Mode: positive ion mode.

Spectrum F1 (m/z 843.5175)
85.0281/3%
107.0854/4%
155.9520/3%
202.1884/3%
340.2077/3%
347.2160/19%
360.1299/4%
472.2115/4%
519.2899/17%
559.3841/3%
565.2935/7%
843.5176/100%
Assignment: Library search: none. No confident formula. By mass alone: 107.0854 C8H11+, 85.0281 C4H5O2+. tR 5.7 min.

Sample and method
Source: Cucumis melo
Instrument: Q Exactive
Treatment: water control
Material: seed radicle
Study: Bacterized roots 3 (missing samples)
